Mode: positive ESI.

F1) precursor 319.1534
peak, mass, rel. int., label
1, 86.097, 14, C5H12N+
2, 110.072, 19, C5H8N3+
3, 120.081, 6, 
4, 132.045, 7, C8H6NO+
5, 143.119, 15, C7H15N2O+
6, 150.056, 11, C8H8NO2+
7, 151.063, 6, C6H7N4O+
8, 156.077, 18, C6H10N3O2+
9, 159.114, 12, C7H15N2O2+
10, 172.116, 8, 
11, 221.104, 6, C10H13N4O2+
12, 231.079, 31, C12H11N2O3+
13, 232.081, 5, 
14, 233.140, 10, C12H17N4O+
15, 259.120, 34, C13H15N4O2+
16, 260.124, 5, 
17, 277.131, 100, C13H17N4O3+
18, 278.136, 11, 
19, 284.117, 28, C14H14N5O2+
20, 285.119, 7, 
21, 302.126, 28, C14H16N5O3+
22, 319.151, 7, C14H19N6O3+ (precursor)
Result: Best ion formula, uncertain: C14H19N6O3+. A better scan would help confirm this. (p = 0.73). Observed at 2.7 min.

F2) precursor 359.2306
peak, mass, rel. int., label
1, 72.082, 31, C4H10N+
2, 83.061, 18, C4H7N2+
3, 84.046, 24, C4H6NO+
4, 84.082, 22, C5H10N+
5, 86.098, 36, C5H12N+
6, 102.056, 26, C4H8NO2+
7, 110.073, 30, C5H8N3+
8, 129.066, 29, C5H9N2O2+
9, 129.104, 18, C6H13N2O+
10, 130.089, 16, C6H12NO2+
11, 132.103, 16, C6H14NO2+
12, 136.077, 23, C8H10NO+
13, 138.091, 33, C8H12NO+
14, 147.114, 19, C6H15N2O2+
15, 155.119, 29, C8H15N2O+
16, 156.078, 14, C6H10N3O2+
17, 182.130, 70, C9H16N3O+
18, 183.114, 100, C9H15N2O2+
19, 196.145, 41, C10H18N3O+
20, 197.130, 36, C10H17N2O2+
21, 200.140, 21, C9H18N3O2+
22, 201.124, 30, C9H17N2O3+
Result: Best ion formula, uncertain: C16H31N4O5+. (p = 0.69). Observed at 2.7 min.
Structure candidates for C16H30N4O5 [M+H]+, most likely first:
- Gln-Val-Leu, CC(C)CC(NC(=O)C(NC(=O)C(N)CCC(N)=O)C(C)C)C(=O)O, p=7%
- Gln-Val-Ile, CCC(C)C(NC(=O)C(NC(=O)C(N)CCC(N)=O)C(C)C)C(=O)O, p=3%
- something else, p=90%

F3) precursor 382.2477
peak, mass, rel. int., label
1, 70.067, 5, C4H8N+
2, 86.097, 19, C5H12N+
3, 93.046, 5, C5H5N2+
4, 110.072, 100, C5H8N3+
5, 111.075, 10, 
6, 120.081, 11, 
7, 129.102, 9, C6H13N2O+
8, 130.089, 7, C6H12NO2+
9, 136.077, 19, C8H10NO+
10, 138.066, 7, C6H8N3O+
11, 147.115, 5, C6H15N2O2+
12, 156.078, 7, C6H10N3O2+
13, 159.093, 6, C10H11N2+
14, 173.130, 64, C8H17N2O2+
15, 174.131, 6, 
16, 178.135, 43, C10H16N3+
17, 188.072, 8, C11H10NO2+
18, 205.097, 5, 
19, 215.137, 6, 
20, 223.156, 67, C11H19N4O+
21, 224.159, 10, 
22, 251.153, 16, 
Result: C18H32N5O4+; most likely C18H31N5O4 as [M+H]+. No structure assigned. Class: Polypeptides. (p = 0.98). Observed at 2.7 min.
Structure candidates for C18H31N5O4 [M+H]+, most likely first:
- CCC(C)C(NC(=O)C(NC(=O)C(N)Cc1cnc[nH]1)C(C)CC)C(=O)O, p=7%
- CCC(C)C(NC(=O)C(N)Cc1cnc[nH]1)C(=O)NC(CC(C)C)C(=O)O, p=3%
- something else, p=90%

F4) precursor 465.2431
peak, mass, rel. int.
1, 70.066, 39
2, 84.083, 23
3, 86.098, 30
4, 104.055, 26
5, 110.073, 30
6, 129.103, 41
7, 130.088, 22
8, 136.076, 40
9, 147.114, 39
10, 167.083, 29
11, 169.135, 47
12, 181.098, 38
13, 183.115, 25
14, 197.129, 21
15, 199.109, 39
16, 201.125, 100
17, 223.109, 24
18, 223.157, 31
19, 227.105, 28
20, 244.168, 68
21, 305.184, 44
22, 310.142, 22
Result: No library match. Candidate ion formulas, none certain: C24H37N2O5S+ 0.09. Low-mass fragments fit 86.098 C5H12N+, 84.083 C5H10N+, 70.066 C4H8N+. Observed at 2.8 min.

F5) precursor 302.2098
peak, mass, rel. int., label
1, 72.082, 32, C4H10N+
2, 84.082, 16, C5H10N+
3, 86.098, 100, C5H12N+
4, 110.072, 33, C5H8N3+
5, 118.085, 6, C5H12NO2+
6, 120.082, 24, 
7, 129.103, 15, C6H13N2O+
8, 130.067, 9, C9H8N+
9, 130.088, 20, C6H12NO2+
10, 136.076, 20, C8H10NO+
11, 143.120, 40, C7H15N2O+
12, 147.113, 14, C6H15N2O2+
13, 157.135, 45, C8H17N2O+
14, 158.137, 6, 
15, 171.114, 6, C8H15N2O2+
16, 175.121, 9, 
17, 185.130, 8, C9H17N2O2+
18, 189.125, 8, C8H17N2O3+
19, 195.092, 34, 
20, 225.105, 8, 
21, 231.174, 6, 
22, 285.126, 21, 
Result: C14H28N3O4+; most likely C14H27N3O4 as [M+H]+. No structure assigned. A better scan would help confirm this. (p = 0.91). Observed at 2.8 min.
Structure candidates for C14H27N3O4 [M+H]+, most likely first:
- Ala-Leu-Val, CC(C)CC(NC(=O)C(C)N)C(=O)NC(C(=O)O)C(C)C, p=11%
- Ala-Ile-Val, CCC(C)C(NC(=O)C(C)N)C(=O)NC(C(=O)O)C(C)C, p=10%
- Leu-Ala-Val, CC(C)CC(N)C(=O)NC(C)C(=O)NC(C(=O)O)C(C)C, p=3%
- something else, p=76%

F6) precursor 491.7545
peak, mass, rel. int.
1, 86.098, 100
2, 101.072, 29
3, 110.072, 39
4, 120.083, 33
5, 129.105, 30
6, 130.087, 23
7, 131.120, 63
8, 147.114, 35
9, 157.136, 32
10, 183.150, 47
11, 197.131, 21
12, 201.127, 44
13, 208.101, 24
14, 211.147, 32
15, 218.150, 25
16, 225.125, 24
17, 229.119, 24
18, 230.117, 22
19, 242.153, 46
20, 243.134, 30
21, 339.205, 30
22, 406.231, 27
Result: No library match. No confident formula. Low-mass fragments fit 131.120 C6H15N2O+, 129.105 C6H13N2O+, 101.072 C4H9N2O+, 86.098 C5H12N+. Observed at 2.8 min.

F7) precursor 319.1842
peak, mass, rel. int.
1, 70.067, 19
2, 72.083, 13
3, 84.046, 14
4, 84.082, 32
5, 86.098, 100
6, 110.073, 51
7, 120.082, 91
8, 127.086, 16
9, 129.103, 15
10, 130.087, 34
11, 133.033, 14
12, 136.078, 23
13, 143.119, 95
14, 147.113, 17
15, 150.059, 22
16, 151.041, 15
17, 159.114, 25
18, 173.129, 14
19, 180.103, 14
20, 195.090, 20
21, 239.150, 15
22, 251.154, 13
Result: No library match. No confident formula. Low-mass fragments fit 86.098 C5H12N+, 84.082 C5H10N+, 84.046 C4H6NO+, 72.083 C4H10N+, 70.067 C4H8N+. Observed at 2.8 min.

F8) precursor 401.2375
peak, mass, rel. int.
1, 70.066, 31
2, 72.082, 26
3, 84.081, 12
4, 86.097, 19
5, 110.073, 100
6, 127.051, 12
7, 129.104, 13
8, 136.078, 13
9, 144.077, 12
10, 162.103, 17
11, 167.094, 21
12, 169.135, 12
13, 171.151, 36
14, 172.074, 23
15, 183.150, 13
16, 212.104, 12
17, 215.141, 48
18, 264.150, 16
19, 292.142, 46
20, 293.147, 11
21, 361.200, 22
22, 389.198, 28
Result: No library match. No confident formula. Low-mass fragments fit 86.097 C5H12N+, 84.081 C5H10N+, 72.082 C4H10N+, 70.066 C4H8N+. Observed at 2.8 min.

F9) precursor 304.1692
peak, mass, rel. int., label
1, 72.082, 24, C4H10N+
2, 86.098, 18, C5H12N+
3, 120.082, 13, 
4, 128.051, 11, C9H6N+
5, 130.067, 17, C9H8N+
6, 132.083, 31, C9H10N+
7, 132.103, 23, C6H14NO2+
8, 142.068, 10, 
9, 143.120, 17, C7H15N2O+
10, 144.082, 28, C10H10N+
11, 146.062, 100, C9H8NO+
12, 159.093, 78, C10H11N2+
13, 170.062, 22, C11H8NO+
14, 184.008, 14, 
15, 186.025, 10, 
16, 188.073, 95, C11H10NO2+
17, 202.020, 17, 
18, 203.141, 17, 
19, 220.031, 10, 
20, 230.015, 15, 
21, 248.026, 17, 
22, 266.035, 10, 
Result: Tentatively Val-trp, CC(C)C(N)C(=O)NC(Cc1c[nH]c2ccccc12)C(=O)O or a related isomer (C16H21N3O3, [M+H]+). Class: Carboxylic acids and derivatives. (p = 0.59). Observed at 2.9 min.
Structure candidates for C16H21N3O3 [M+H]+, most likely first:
- Val-trp, CC(C)C(N)C(=O)NC(Cc1c[nH]c2ccccc12)C(=O)O, p=59%
- 2-(2-aminopentanoylamino)-3-(1H-indol-3-yl)propanoic acid, CCCC(N)C(=O)NC(Cc1c[nH]c2ccccc12)C(=O)O, p=7%
- tryptophylvaline, CC(C)C(NC(=O)C(N)Cc1c[nH]c2ccccc12)C(=O)O, p=4%
- something else, p=30%

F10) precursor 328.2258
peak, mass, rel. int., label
1, 70.066, 23, C4H8N+
2, 84.047, 7, C4H6NO+
3, 84.082, 10, C5H10N+
4, 86.097, 31, C5H12N+
5, 91.055, 7, C7H7+
6, 110.072, 22, C5H8N3+
7, 113.071, 7, C5H9N2O+
8, 116.073, 6, 
9, 120.082, 28, 
10, 129.101, 9, C6H13N2O+
11, 130.091, 9, 
12, 136.077, 13, C8H10NO+
13, 137.079, 7, 
14, 140.070, 9, C7H10NO2+
15, 155.119, 9, C8H15N2O+
16, 156.080, 16, C11H10N+
17, 169.138, 7, 
18, 183.152, 10, 
19, 197.130, 7, C10H17N2O2+
20, 215.140, 23, C10H19N2O3+
21, 229.157, 100, C11H21N2O3+
22, 230.161, 11, 
Result: Tentatively Ile-Pro-Val, CCC(C)C(N)C(=O)N1CCCC1C(=O)NC(C(=O)O)C(C)C or a related isomer (C16H29N3O4, [M+H]+). A better scan would help confirm this. (p = 0.52). Observed at 2.9 min.
Structure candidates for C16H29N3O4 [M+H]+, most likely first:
- Leu-Pro-Val, CC(C)CC(N)C(=O)N1CCCC1C(=O)NC(C(=O)O)C(C)C, p=25%
- Ile-Pro-Val, CCC(C)C(N)C(=O)N1CCCC1C(=O)NC(C(=O)O)C(C)C, p=20%
- something else, p=55%

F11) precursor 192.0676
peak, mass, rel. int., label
1, 91.055, 3, 
2, 104.051, 3, 
3, 118.066, 7, C8H8N+
4, 128.051, 79, C9H6N+
5, 129.053, 7, 
6, 132.046, 21, C8H6NO+
7, 146.062, 100, C9H8NO+
8, 147.065, 8, 
Result: Best ion formula, uncertain: C10H10NO3+. A better scan would help confirm this. (p = 0.87). Observed at 2.9 min.

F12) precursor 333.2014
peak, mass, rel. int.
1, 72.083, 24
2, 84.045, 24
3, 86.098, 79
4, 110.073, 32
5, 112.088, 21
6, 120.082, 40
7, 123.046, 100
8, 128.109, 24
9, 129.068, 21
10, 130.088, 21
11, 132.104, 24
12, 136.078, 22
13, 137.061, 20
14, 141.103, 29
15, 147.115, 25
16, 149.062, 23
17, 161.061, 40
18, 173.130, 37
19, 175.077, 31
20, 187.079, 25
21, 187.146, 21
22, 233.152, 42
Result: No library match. No confident formula. Low-mass fragments fit 128.109 C7H14NO+, 86.098 C5H12N+, 84.045 C4H6NO+, 72.083 C4H10N+. Observed at 3.0 min.

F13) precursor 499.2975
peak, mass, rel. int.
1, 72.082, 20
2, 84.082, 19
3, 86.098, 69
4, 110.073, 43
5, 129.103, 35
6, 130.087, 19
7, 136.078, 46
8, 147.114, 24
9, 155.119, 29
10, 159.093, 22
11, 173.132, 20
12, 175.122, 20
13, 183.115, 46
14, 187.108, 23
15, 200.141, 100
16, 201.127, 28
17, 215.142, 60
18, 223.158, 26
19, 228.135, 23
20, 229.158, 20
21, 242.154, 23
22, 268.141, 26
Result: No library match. No confident formula. Low-mass fragments fit 86.098 C5H12N+, 84.082 C5H10N+, 72.082 C4H10N+. Observed at 3.0 min.

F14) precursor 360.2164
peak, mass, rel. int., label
1, 70.066, 14, C4H8N+
2, 72.082, 26, C4H10N+
3, 84.045, 22, C4H6NO+
4, 86.098, 84, C5H12N+
5, 102.057, 28, C4H8NO2+
6, 110.072, 33, C5H8N3+
7, 116.072, 22, C5H10NO2+
8, 120.083, 27, 
9, 130.087, 18, C6H12NO2+
10, 132.104, 18, C6H14NO2+
11, 144.066, 17, C6H10NO3+
12, 147.114, 20, C6H15N2O2+
13, 156.103, 16, C8H14NO2+
14, 157.135, 28, C8H17N2O+
15, 175.121, 28, 
16, 183.114, 41, C9H15N2O2+
17, 197.130, 43, C10H17N2O2+
18, 201.125, 100, C9H17N2O3+
19, 215.141, 23, C10H19N2O3+
20, 229.120, 24, C10H17N2O4+
21, 243.138, 32, 
22, 247.115, 18, 
Result: C16H30N3O6+; most likely C16H29N3O6 as [M+H]+. No structure assigned. A better scan would help confirm this. (p = 0.87). Observed at 3.0 min.
Structure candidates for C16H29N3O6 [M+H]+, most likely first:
- Val-Glu-Leu, CC(C)CC(NC(=O)C(CCC(=O)O)NC(=O)C(N)C(C)C)C(=O)O, p=11%
- Val-Glu-Ile, CCC(C)C(NC(=O)C(CCC(=O)O)NC(=O)C(N)C(C)C)C(=O)O, p=4%
- Glu-Val-Leu, CC(C)CC(NC(=O)C(NC(=O)C(N)CCC(=O)O)C(C)C)C(=O)O, p=4%
- something else, p=81%

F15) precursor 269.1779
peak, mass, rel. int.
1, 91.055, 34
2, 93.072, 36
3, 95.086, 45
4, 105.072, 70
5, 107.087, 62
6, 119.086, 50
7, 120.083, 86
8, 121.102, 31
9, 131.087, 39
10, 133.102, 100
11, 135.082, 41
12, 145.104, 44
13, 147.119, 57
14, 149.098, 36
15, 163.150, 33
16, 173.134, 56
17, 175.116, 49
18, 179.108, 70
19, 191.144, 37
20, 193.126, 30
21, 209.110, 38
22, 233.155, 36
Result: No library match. No confident formula. Losses from the precursor: 2 H2O to 233.155. Low-mass fragments fit 163.150 C12H19+, 107.087 C8H11+, 95.086 C7H11+, 93.072 C7H9+. Observed at 3.0 min.

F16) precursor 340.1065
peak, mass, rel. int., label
1, 70.066, 14, C4H8N+
2, 72.083, 13, 
3, 84.046, 12, C4H6NO+
4, 84.083, 24, C5H10N+
5, 85.029, 12, C4H5O2+
6, 86.098, 84, C5H12N+
7, 110.073, 38, 
8, 116.072, 33, C5H10NO2+
9, 120.083, 64, 
10, 129.067, 12, 
11, 129.103, 30, 
12, 130.087, 27, C6H12NO2+
13, 136.078, 27, C8H10NO+
14, 141.104, 16, 
15, 146.062, 12, C9H8NO+
16, 147.114, 26, 
17, 155.118, 11, 
18, 158.096, 14, C11H12N+
19, 164.072, 100, C9H10NO2+
20, 175.122, 24, 
21, 199.183, 31, 
22, 288.203, 12, 
Result: C15H18NO8+; most likely C15H17NO8 as [M+H]+. No structure assigned. A better scan would help confirm this. (p = 0.85). Observed at 3.0 min.

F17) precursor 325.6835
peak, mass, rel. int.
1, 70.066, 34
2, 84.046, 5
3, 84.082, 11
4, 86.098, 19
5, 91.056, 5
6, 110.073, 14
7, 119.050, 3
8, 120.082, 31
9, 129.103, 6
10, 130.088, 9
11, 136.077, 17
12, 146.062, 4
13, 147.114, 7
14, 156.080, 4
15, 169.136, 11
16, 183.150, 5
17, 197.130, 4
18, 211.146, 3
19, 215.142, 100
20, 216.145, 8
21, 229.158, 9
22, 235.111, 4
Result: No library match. No confident formula. Low-mass fragments fit 86.098 C5H12N+, 84.082 C5H10N+, 70.066 C4H8N+. Observed at 3.0 min.

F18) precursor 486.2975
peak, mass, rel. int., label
1, 70.066, 6, C4H8N+
2, 86.098, 9, C5H12N+
3, 147.114, 2, 
4, 157.099, 17, C7H13N2O2+
5, 157.136, 13, C8H17N2O+
6, 159.080, 2, 
7, 167.084, 3, 
8, 167.120, 3, 
9, 169.135, 3, 
10, 185.095, 15, C8H13N2O3+
11, 185.131, 18, C9H17N2O2+
12, 186.133, 2, 
13, 197.131, 3, 
14, 213.126, 2, 
15, 215.142, 100, 
16, 216.145, 12, 
17, 272.163, 3, 
18, 284.164, 5, C13H22N3O4+
19, 302.174, 17, C13H24N3O5+
20, 303.177, 3, 
Result: C22H40N5O7+; most likely C22H39N5O7 as [M+H]+. No structure assigned. Class: Polypeptides. A better scan would help confirm this. (p = 0.92). Observed at 3.0 min.

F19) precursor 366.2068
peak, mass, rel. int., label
1, 72.082, 6, C4H10N+
2, 84.046, 2, 
3, 84.082, 3, 
4, 86.098, 5, C5H12N+
5, 91.055, 2, 
6, 101.073, 6, C4H9N2O+
7, 110.073, 6, C5H8N3+
8, 119.051, 3, 
9, 120.082, 8, 
10, 128.109, 7, C7H14NO+
11, 129.104, 5, C6H13N2O+
12, 130.089, 2, 
13, 136.077, 100, C8H10NO+
14, 137.082, 7, 
15, 166.089, 3, 
16, 173.131, 35, C8H17N2O2+
17, 174.133, 3, 
18, 207.116, 12, 
Result: C18H28N3O5+; most likely C18H27N3O5 as [M+H]+. No structure assigned. (p = 1.00). Observed at 3.0 min.
Structure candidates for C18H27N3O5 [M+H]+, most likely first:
- Ala-Tyr-Leu, CC(C)CC(NC(=O)C(Cc1ccc(O)cc1)NC(=O)C(C)N)C(=O)O, p=5%
- Ala-Tyr-Ile, CCC(C)C(NC(=O)C(Cc1ccc(O)cc1)NC(=O)C(C)N)C(=O)O, p=4%
- Tyr-Ala-Leu, CC(C)CC(NC(=O)C(C)NC(=O)C(N)Cc1ccc(O)cc1)C(=O)O, p=4%
- something else, p=87%

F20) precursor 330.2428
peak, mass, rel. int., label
1, 70.067, 10, C4H8N+
2, 72.082, 35, C4H10N+
3, 84.082, 16, C5H10N+
4, 86.098, 100, C5H12N+
5, 87.099, 6, 
6, 110.073, 26, C5H8N3+
7, 120.083, 43, 
8, 123.081, 8, C8H11O+
9, 129.102, 10, C6H13N2O+
10, 130.088, 11, C6H12NO2+
11, 136.077, 28, C8H10NO+
12, 141.104, 6, C7H13N2O+
13, 147.115, 10, C6H15N2O2+
14, 149.061, 7, C9H9O2+
15, 151.053, 8, C7H7N2O2+
16, 170.062, 11, C11H8NO+
17, 173.130, 11, C8H17N2O2+
18, 185.167, 61, C10H21N2O+
19, 201.123, 6, C9H17N2O3+
20, 213.160, 7, C11H21N2O2+
21, 231.172, 21, C11H23N2O3+
22, 268.132, 13, 
Result: C16H32N3O4+; most likely C16H31N3O4 as [M+H]+. No structure assigned. (p = 0.91). Observed at 3.0 min.
Structure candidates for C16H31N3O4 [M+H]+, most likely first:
- Leu-Val-Val, CC(C)CC(N)C(=O)NC(C(=O)NC(C(=O)O)C(C)C)C(C)C, p=11%
- Ile-Val-Val, CCC(C)C(N)C(=O)NC(C(=O)NC(C(=O)O)C(C)C)C(C)C, p=5%
- Val-Ile-Val, CCC(C)C(NC(=O)C(N)C(C)C)C(=O)NC(C(=O)O)C(C)C, p=5%
- Val-Leu-Val, CC(C)CC(NC(=O)C(N)C(C)C)C(=O)NC(C(=O)O)C(C)C, p=3%
- something else, p=76%

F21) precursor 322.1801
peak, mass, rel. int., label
1, 72.083, 30, C4H10N+
2, 84.082, 34, C5H10N+
3, 86.098, 34, C5H12N+
4, 104.055, 19, 
5, 110.074, 54, 
6, 120.048, 17, 
7, 120.083, 100, 
8, 129.104, 44, C6H13N2O+
9, 130.067, 40, C9H8N+
10, 130.088, 42, C6H12NO2+
11, 132.082, 18, C9H10N+
12, 132.104, 18, C6H14NO2+
13, 144.082, 21, C10H10N+
14, 147.115, 36, C6H15N2O2+
15, 159.094, 75, C10H11N2+
16, 164.109, 87, C10H14NO+
17, 166.054, 20, 
18, 166.088, 43, C9H12NO2+
19, 170.061, 18, C11H8NO+
20, 191.086, 32, C15H11+
21, 225.107, 19, 
22, 270.126, 18, C15H16N3O2+
Result: Tentatively Val-Gly-Phe, CC(C)C(N)C(=O)NCC(=O)NC(Cc1ccccc1)C(=O)O or a related isomer (C16H23N3O4, [M+H]+). A better scan would help confirm this. (p = 0.51). Observed at 3.0 min.
Structure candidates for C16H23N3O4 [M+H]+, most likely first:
- Val-Gly-Phe, CC(C)C(N)C(=O)NCC(=O)NC(Cc1ccccc1)C(=O)O, p=51%
- something else, p=49%

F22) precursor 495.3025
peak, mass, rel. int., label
1, 100.077, 4, C5H10NO+
2, 112.114, 7, C7H14N+
3, 129.140, 5, C7H17N2+
4, 136.078, 3, C8H10NO+
5, 155.120, 10, C8H15N2O+
6, 213.093, 3, C14H13O2+
7, 225.094, 7, C15H13O2+
8, 229.206, 2, C11H25N4O+
9, 253.090, 4, 
10, 271.099, 3, 
11, 324.164, 2, C20H22NO3+
12, 350.179, 5, 
13, 368.191, 3, 
14, 421.217, 11, C25H29N2O4+
15, 422.220, 3, 
16, 452.260, 10, C26H34N3O4+
17, 453.264, 3, 
18, 466.275, 31, C27H36N3O4+
19, 467.278, 10, 
20, 478.276, 13, C28H36N3O4+
21, 479.279, 4, 
22, 495.302, 100, C28H39N4O4+ (precursor)
Result: C28H39N4O4+; most likely C28H38N4O4 as [M+H]+. No structure assigned. Class: Macrolactams. A better scan would help confirm this. (p = 0.72). Observed at 3.1 min.
Structure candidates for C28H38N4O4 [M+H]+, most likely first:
- O=C1CC2NCCCNCCCCN(CCCN1)C(=O)CCc1ccc(O)c(c1)Oc1ccc2cc1 (in silico), p=12%
- something else, p=88%

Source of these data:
Organism or sample type: Mus musculus
Mass spectrometer: maXis
Preparation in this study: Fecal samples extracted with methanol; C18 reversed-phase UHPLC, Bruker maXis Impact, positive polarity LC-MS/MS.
Material: feces
Method: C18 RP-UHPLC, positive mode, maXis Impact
Extract: methanol
Project: SEED Mouse Fecal
